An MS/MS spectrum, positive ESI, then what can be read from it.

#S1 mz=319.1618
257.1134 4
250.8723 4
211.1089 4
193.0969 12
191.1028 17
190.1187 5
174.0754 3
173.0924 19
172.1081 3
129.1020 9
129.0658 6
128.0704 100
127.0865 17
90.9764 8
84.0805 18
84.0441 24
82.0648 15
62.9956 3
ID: [M+H]+ of C12H22N4O6; best candidate, uncertain: NC(=O)C(N)CCC(=O)NC(CCCC(N)C(=O)O)C(=O)O. Class: Carboxylic acids and derivatives. Observed at 0.7 min.
Assigned peaks: 82.0648: C5H8N+; 84.0441: C4H6NO+; 84.0805: C5H10N+; 127.0865: C6H11N2O+ (loss of C6H12N2O5); 128.0704: C6H10NO2+ (loss of C6H13N3O4); 129.0658: C5H9N2O2+ (loss of C7H14N2O4); 129.1020: C6H13N2O+ (loss of C6H10N2O5); 173.0924: C7H13N2O3+ (loss of C5H10N2O3); 190.1187: C7H16N3O3+ (loss of C5H7NO3); 191.1028: C7H15N2O4+ (loss of C5H8N2O2); 193.0969: C10H13N2O2+ (loss of C2H10N2O4); 257.1134: C11H17N2O5+ (loss of CH6N2O)
Structure candidates for C12H22N4O6 [M+H]+, most likely first: NC(=O)C(N)CCC(=O)NC(CCCC(N)C(=O)O)C(=O)O 0.57; glutamyl-meso-diaminopimelic acid, NC(=O)CCC(N)C(=O)NC(CCCC(N)C(=O)O)C(=O)O 0.07; none of these 0.36

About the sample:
Organism or sample type: Amycolatopsis japonicum
MS platform: Orbitrap ID-X
Preparation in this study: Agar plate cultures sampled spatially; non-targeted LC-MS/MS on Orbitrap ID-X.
Sample: setting: agar plate
Dataset: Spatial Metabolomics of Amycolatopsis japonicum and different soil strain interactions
Tags: Amycolatopsis japonicum, Soil bacteria, Metabolic interaction
